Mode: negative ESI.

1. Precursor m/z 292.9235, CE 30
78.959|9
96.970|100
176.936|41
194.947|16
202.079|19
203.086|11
Reads as inorganic or metal-containing ion. tR 5.6 min.

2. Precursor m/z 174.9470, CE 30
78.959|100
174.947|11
Reads as inorganic or metal-containing ion. tR 5.6 min.

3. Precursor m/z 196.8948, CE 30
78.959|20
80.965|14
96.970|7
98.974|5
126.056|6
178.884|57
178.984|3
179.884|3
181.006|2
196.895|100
Reads as inorganic or metal-containing ion. tR 5.6 min.

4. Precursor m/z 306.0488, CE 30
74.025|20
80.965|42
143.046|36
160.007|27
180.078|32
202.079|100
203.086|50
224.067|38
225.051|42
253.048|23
Low-mass fragments fit 143.046 C5H7N2O3-, 74.025 C2H4NO2-. Possible markers: 74.025 (glycinate). No formula scored well. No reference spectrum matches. The spectrum may be mixed. tR 5.6 min.

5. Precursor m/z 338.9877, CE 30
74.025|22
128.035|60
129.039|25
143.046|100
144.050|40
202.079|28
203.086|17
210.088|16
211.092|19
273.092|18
Low-mass fragments fit 143.046 C5H7N2O3-, 128.035 C5H6NO3-, 74.025 C2H4NO2-. Possible markers: 74.025 (glycinate). No formula scored well. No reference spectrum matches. tR 5.6 min.

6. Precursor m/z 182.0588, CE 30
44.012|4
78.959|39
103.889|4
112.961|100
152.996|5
Ion formula C5H13NO4P-; adduct and structure open. This ion alone may not settle the call. Much of the strong signal is not assigned to this ion. tR 5.7 min.

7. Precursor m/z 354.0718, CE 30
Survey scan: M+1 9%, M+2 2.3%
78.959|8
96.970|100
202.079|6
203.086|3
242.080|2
Ranked ion formulas (unconfirmed): C10H17N3O9P- 0.12. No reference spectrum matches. tR 5.7 min.

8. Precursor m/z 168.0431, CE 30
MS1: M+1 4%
78.959|100 O3P-
168.043|6 C4H11NO4P- (precursor)
C4H11NO4P-; most likely C4H12NO4P as [M-H]-. No structure assigned. tR 5.7 min.
Structure candidates for C4H12NO4P [M-H]-, most likely first: Demanyl phosphate, CN(C)CCOP(=O)(O)O, p=0.46 | 2-(ethylamino)ethyl dihydrogen phosphate, CCNCCOP(=O)(O)O, p=0.09 | (2-amino-2-methylpropyl) dihydrogen phosphate, CC(C)(N)COP(=O)(O)O, p=0.03 | other, p=0.42

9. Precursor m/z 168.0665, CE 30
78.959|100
Reads as inorganic or metal-containing ion. A better scan would help confirm this. The spectrum may be mixed. tR 5.7 min.

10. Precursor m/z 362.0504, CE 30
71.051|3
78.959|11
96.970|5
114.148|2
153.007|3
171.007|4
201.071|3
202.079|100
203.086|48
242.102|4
Ranked ion formulas (unconfirmed): C17H11ClF2N3O2- 0.34. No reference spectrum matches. tR 5.7 min.

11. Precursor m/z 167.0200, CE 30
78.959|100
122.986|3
Reads as inorganic or metal-containing ion. tR 5.7 min.

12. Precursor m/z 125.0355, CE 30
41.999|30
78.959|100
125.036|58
Ion formula C5H5N2O2-; adduct and structure open. A better scan would help confirm this. The spectrum may be mixed. tR 5.7 min.

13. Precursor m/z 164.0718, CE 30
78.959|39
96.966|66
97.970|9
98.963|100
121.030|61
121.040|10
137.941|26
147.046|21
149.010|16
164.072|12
Ion formula C9H10NO2-; adduct and structure open. The spectrum may be mixed. tR 5.8 min.

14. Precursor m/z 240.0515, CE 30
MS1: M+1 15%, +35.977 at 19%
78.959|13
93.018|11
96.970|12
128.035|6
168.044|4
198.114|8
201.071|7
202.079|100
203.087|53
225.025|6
Best ion formula, uncertain: C10H10NO6-. A better scan would help confirm this. Much of the strong signal is not assigned to this ion. tR 5.8 min.

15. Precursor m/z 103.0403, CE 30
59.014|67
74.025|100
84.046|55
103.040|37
Ion formula C4H7O3-; adduct and structure open. tR 5.8 min.

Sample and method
Acquired on: Thermo Orbitrap Exploris 120
Run type: pooled QC
This injection: chromatography: HILIC; ACQUITY UPLC BEH Amide (150 x 2.1 mm, 1.7 μm); material: Tumor cells
Project: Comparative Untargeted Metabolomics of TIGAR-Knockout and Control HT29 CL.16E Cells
